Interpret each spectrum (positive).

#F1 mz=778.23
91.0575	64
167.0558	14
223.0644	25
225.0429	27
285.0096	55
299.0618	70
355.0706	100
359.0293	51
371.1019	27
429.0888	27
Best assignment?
Likely siloxane background ion. Retention 12.0 min.

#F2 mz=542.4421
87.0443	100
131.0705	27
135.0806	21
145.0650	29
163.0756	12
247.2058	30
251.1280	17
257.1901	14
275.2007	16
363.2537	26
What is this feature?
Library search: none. No confident formula. Fragments with one fitting formula: 135.0806 C9H11O+, 131.0705 C6H11O3+, 87.0443 C4H7O2+. Retention 12.0 min.

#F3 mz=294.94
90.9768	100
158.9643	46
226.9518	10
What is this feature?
Likely inorganic or metal-containing ion. Retention 12.3 min.

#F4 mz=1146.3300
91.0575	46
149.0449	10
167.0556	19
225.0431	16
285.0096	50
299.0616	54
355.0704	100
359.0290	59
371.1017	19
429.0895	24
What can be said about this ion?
Likely siloxane background ion. Retention 12.3 min.

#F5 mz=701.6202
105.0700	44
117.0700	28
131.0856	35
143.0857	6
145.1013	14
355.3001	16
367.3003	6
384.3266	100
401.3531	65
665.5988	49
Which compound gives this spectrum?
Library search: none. No confident formula. Fragments with one fitting formula: 145.1013 C11H13+, 143.0857 C11H11+, 131.0856 C10H11+, 117.0700 C9H9+, 105.0700 C8H9+. Retention 12.1 min.

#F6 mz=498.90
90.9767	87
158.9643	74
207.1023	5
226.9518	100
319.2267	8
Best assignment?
Likely salt cluster ion: C7H3O10F6Na6+. Retention 12.1 min.

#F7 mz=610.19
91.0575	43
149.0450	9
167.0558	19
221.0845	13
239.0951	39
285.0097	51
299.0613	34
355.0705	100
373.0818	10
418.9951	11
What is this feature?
Likely siloxane background ion. Retention 12.3 min.

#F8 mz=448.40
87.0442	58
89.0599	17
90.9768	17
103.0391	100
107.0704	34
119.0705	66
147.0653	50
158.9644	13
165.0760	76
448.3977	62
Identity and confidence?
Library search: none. No confident formula. Fragments with one fitting formula: 165.0760 C6H13O5+, 147.0653 C6H11O4+, 119.0705 C5H11O3+, 107.0704 C4H11O3+, 103.0391 C4H7O3+, 89.0599 C4H9O2+, 87.0442 C4H7O2+. Possible markers: 89.0599 (polyethylene glycol unit). Retention 12.3 min.

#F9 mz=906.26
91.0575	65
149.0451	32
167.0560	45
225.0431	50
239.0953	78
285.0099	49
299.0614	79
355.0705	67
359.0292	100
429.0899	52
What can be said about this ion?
Likely siloxane background ion. Retention 12.1 min.

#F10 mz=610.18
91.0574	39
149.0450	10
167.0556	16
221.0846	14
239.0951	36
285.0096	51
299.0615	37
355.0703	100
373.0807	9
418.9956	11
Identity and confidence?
Likely siloxane background ion. Retention 12.2 min.

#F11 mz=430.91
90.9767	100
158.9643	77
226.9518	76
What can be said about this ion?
Likely inorganic or metal-containing ion. Retention 12.3 min.

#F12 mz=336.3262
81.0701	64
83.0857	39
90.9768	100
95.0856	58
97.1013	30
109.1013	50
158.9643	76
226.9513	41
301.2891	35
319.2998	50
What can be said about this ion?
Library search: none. No confident formula. Fragments with one fitting formula: 109.1013 C8H13+, 97.1013 C7H13+, 95.0856 C7H11+, 83.0857 C6H11+, 81.0701 C6H9+. Retention 12.2 min.

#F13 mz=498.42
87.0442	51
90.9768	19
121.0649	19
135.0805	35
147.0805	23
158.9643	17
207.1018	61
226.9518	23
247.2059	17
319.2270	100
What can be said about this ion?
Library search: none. No confident formula. Fragments with one fitting formula: 135.0805 C9H11O+, 121.0649 C8H9O+, 87.0442 C4H7O2+. Retention 12.1 min.

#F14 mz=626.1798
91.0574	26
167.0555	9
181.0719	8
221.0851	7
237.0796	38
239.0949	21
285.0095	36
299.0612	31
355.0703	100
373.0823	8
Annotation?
Likely siloxane background ion. Retention 12.3 min.

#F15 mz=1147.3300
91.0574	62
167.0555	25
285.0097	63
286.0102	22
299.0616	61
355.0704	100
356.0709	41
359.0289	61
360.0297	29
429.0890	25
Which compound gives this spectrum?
Likely siloxane background ion. Retention 12.1 min.

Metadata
Source given for the study: environmental samples
Mass spectrometer: Q Exactive
Setting: coral reef, Moorea
Extract: solid-phase extraction (PPL)
Material: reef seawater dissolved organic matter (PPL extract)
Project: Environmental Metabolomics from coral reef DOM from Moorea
